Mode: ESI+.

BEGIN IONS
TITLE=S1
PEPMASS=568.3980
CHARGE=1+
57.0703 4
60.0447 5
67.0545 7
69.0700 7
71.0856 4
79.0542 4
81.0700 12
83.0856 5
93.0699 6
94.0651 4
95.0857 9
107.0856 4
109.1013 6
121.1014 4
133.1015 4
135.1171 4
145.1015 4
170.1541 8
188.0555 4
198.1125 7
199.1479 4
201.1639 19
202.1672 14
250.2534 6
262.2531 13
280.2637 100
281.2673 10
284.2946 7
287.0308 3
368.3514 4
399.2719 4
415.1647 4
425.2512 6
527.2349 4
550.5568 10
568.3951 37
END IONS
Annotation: Tentative composition C35H54NO5+. This scan alone may not settle the call. Estimated probability 0.53. Eluted at 8.9 min.
Peak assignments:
- 57.0703 = C4H9+
- 60.0447 = C2H6NO+
- 67.0545 = C5H7+
- 69.0700 = C5H9+
- 81.0700 = C6H9+
- 83.0856 = C6H11+
- 93.0699 = C7H9+
- 95.0857 = C7H11+
- 109.1013 = C8H13+
- 170.1541 = C10H20NO+
- 198.1125 = C10H16NO3+
- 199.1479 = C15H19+
- 201.1639 = C15H21+
- 250.2534 = C17H32N+
- 262.2531 = C18H32N+
- 280.2637 = C18H34NO+
- 284.2946 = C18H38NO+
- 568.3951 = C35H54NO5+ (precursor)

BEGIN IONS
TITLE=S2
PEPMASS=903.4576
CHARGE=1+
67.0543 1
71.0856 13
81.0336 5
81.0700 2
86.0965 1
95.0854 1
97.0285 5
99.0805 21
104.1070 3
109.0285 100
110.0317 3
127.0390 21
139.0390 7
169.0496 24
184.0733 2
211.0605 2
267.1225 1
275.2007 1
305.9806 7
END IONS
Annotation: Tentative composition C44H71O19+. Another ion of the same compound would help confirm this. Estimated probability 0.76. Eluted at 8.9 min.
Peak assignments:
- 71.0856 = C5H11+
- 81.0336 = C5H5O+
- 97.0285 = C5H5O2+
- 99.0805 = C6H11O+
- 109.0285 = C6H5O2+
- 127.0390 = C6H7O3+
- 139.0390 = C7H7O3+
- 169.0496 = C8H9O4+

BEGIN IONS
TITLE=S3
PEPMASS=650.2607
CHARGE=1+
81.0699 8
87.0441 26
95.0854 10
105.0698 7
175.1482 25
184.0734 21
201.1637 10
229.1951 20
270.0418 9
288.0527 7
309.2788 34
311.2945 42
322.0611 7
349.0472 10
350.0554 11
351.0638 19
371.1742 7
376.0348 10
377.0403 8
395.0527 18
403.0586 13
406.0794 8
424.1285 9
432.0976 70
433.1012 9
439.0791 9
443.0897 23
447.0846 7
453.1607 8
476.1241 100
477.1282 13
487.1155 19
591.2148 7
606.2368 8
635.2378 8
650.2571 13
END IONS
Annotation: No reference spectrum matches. No formula scored well. Low-mass fragments fit 105.0698 C8H9+, 95.0854 C7H11+, 87.0441 C4H7O2+, 81.0699 C6H9+. Eluted at 8.9 min.

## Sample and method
Species: Alternaria
MS platform: Q Exactive
Sample: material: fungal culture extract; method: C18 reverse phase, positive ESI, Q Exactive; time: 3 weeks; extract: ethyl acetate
Dataset: Chemical and Genetic Fungal Diversity
MassIVE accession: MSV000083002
